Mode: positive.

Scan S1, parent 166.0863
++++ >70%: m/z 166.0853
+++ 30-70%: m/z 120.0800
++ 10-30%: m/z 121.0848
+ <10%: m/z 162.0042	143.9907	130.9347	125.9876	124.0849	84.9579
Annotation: Ion C9H12NO2+, likely [M+H]+ of C9H11NO2; structure open. Retention time: 47 s.

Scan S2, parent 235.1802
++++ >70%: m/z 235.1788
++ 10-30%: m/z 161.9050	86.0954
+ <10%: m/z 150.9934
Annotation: Ion C14H23N2O+, likely [M+H]+ of C14H22N2O; structure open. Retention time: 47 s.

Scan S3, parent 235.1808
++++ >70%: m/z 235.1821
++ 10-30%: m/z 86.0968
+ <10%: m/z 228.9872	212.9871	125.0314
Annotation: Ion C14H23N2O+, likely [M+H]+ of C14H22N2O; structure open. Retention time: 48 s.

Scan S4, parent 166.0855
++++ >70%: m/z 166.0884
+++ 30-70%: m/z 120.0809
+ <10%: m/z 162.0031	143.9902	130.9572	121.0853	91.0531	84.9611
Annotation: Losses from the precursor: CH2O2 to 120.0809, C2H5NO2 to 91.0531. Ranked ion formulas (unconfirmed): C9H12NO2+, score 0.71. If right, neutral C9H11NO2, [M+H]+. Under C9H12NO2+: fragment formulas: 120.0809 C8H10N+, 91.0531 C7H7+. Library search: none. Retention time: 48 s.

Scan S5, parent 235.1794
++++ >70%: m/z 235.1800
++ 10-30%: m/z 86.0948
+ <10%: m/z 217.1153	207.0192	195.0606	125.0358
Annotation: Ion formula C14H23N2O+; adduct and structure open. This scan alone may not settle the call. Retention time: 49 s.

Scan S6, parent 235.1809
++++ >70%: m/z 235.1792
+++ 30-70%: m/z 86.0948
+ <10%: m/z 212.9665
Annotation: Ion formula C14H23N2O+; adduct and structure open. This scan alone may not settle the call. Retention time: 50 s.

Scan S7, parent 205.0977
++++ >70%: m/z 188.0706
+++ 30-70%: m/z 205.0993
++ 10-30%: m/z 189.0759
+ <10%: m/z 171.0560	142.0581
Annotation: Ion C11H13N2O2+, likely [M+H]+ of C11H12N2O2; structure open. Estimated probability 0.83. Retention time: 106 s.
Annotated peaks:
- 205.0993 = precursor
- 188.0706 = C11H10NO2+ (NH3 lost)
- 171.0560 = C10H7N2O+ (CH6O lost)
Structure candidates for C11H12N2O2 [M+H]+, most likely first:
- 5-[3-(aminomethyl)phenyl]pyrrolidine-2,4-dione, NCc1cccc(C2NC(=O)CC2=O)c1: 0.14
- something else: 0.86

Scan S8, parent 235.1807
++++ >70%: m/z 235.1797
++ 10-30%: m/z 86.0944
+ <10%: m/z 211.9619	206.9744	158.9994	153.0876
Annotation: Ion C14H23N2O+, likely [M+H]+ of C14H22N2O; structure open. Retention time: 136 s.

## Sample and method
Species: Homo sapiens
Instrument: maXis
Preparation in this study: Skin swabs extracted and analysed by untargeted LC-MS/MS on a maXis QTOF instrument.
Material: skin swab
Clinical group: psoriasis
Data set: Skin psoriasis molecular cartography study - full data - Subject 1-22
